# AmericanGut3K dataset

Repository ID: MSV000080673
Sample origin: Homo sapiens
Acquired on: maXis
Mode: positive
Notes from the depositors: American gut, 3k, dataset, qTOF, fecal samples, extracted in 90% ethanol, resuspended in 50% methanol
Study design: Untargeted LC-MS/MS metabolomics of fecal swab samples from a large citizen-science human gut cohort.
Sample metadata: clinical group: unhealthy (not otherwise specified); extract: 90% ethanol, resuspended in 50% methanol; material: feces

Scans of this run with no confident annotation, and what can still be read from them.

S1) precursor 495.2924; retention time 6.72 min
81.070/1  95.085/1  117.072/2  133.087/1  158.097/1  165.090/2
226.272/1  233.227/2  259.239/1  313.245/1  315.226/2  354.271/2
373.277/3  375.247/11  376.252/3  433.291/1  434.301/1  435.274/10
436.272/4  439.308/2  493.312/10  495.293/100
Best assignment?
Tentative composition C25H44NaO8+. This scan alone may not settle the call.

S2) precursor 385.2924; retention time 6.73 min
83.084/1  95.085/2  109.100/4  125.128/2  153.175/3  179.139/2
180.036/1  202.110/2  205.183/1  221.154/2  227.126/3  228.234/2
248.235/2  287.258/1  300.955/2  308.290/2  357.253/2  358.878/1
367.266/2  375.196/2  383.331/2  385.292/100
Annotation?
Tentative composition C22H41O5+. This scan alone may not settle the call.

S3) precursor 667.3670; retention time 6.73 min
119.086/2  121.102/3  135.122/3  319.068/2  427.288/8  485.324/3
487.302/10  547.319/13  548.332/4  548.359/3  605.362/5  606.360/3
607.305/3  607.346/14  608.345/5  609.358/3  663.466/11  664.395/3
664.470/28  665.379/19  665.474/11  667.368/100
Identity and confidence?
Mass differences fit C2H4O2 to 607.346, C6H12O6 to 487.302. By mass alone: 121.102 C9H13+, 119.086 C9H11+.

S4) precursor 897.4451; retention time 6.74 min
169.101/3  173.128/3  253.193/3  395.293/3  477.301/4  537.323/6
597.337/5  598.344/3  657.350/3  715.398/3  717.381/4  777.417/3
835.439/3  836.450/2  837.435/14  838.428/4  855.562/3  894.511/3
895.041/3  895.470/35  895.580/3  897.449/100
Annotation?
Tentative composition C43H70NaO18+. This scan alone may not settle the call.

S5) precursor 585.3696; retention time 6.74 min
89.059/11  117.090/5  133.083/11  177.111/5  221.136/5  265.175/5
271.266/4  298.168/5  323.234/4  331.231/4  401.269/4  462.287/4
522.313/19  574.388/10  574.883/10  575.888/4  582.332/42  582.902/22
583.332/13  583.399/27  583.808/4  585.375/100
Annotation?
By mass alone: 89.059 C4H9O2+. Often a marker: 89.059 (polyethylene glycol unit); isomers are possible.

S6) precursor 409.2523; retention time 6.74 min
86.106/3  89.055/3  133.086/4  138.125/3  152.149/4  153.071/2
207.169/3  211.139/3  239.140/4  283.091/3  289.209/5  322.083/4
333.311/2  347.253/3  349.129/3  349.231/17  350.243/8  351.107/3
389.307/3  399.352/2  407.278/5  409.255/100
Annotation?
Mass differences fit C2H4O2 to 349.231. By mass alone: 133.086 C6H13O3+. Often a marker: 133.086 (polyethylene glycol unit); isomers are possible.

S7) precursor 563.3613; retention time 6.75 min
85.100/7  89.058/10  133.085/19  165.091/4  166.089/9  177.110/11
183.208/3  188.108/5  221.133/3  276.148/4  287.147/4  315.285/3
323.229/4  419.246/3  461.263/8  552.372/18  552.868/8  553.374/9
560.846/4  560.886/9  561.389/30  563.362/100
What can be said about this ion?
By mass alone: 85.100 C6H13+.

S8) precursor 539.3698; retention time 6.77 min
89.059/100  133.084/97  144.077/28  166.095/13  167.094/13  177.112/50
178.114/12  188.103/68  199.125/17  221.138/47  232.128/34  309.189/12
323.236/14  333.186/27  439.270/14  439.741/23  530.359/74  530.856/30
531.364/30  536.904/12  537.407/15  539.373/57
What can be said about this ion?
Tentative composition C27H53O10+. The selected precursor is its M+2 isotope peak.

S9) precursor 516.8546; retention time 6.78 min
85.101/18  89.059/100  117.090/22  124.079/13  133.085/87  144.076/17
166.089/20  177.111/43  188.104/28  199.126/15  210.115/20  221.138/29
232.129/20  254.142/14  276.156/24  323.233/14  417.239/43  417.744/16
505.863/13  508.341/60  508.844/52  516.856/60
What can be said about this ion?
By mass alone: 89.059 C4H9O2+, 85.101 C6H13+. Often a marker: 89.059 (polyethylene glycol unit); isomers are possible.

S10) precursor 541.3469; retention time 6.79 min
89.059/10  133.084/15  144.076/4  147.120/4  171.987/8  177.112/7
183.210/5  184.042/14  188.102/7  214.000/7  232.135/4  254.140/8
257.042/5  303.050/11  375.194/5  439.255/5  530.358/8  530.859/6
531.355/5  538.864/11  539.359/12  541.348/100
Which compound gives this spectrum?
By mass alone: 89.059 C4H9O2+. Often a marker: 89.059 (polyethylene glycol unit); isomers are possible.

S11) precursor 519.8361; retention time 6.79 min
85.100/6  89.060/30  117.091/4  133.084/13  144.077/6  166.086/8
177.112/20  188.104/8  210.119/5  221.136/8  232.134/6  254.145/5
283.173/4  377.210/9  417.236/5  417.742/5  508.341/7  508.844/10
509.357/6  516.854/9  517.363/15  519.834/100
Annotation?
By mass alone: 89.060 C4H9O2+, 85.100 C6H13+. Often a marker: 89.060 (polyethylene glycol unit); isomers are possible.

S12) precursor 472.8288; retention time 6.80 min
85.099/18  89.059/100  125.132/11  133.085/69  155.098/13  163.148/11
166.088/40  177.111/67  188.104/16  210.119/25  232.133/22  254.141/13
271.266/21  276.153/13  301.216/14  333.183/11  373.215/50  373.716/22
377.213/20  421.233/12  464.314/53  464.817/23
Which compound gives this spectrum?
By mass alone: 163.148 C12H19+, 125.132 C9H17+, 89.059 C4H9O2+. Often a marker: 89.059 (polyethylene glycol unit); isomers are possible.

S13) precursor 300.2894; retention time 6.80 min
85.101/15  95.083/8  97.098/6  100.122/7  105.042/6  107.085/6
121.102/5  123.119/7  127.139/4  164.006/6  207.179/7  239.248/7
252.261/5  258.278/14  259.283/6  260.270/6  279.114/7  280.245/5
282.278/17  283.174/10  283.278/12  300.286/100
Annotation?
Mass differences fit H2O to 282.278, C2H2O to 258.278. Candidate ion formulas, none certain: C18H38NO2+, score 0.51. If right, neutral C18H37NO2, [M+H]+. If C18H38NO2+: main product ions: 282.278 C18H36NO+, 258.278 C16H36NO+, 121.102 C9H13+, 107.085 C8H11+, 85.101 C6H13+.

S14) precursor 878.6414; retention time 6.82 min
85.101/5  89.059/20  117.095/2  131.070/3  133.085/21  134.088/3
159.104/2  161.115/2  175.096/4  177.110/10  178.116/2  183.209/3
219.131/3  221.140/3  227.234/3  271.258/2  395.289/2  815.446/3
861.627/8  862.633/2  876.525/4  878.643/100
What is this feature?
Tentative composition C43H92NO16+.
Peak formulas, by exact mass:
- 85.101 C6H13+
- 89.059 C4H9O2+
- 131.070 C6H11O3+
- 133.085 C6H13O3+
- 159.104 C11H13N+•
- 175.096 C8H15O4+
- 183.209 C13H27+
- 221.140 C13H19NO2+•
- 878.643 precursor
Candidates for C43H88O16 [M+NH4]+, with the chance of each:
- CCCCCCCCCCCCCOCCOCCOCCOCCOCCOCCOCCOCCOCCOCCOCCOCCOCCOCCOCCO, p=0.38
- not listed, p=0.62

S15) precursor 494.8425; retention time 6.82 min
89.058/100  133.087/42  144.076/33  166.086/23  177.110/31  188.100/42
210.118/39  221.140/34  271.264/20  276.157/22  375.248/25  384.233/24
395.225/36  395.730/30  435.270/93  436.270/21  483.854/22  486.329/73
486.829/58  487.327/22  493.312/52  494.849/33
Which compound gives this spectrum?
By mass alone: 144.076 C5H10N3O2+.
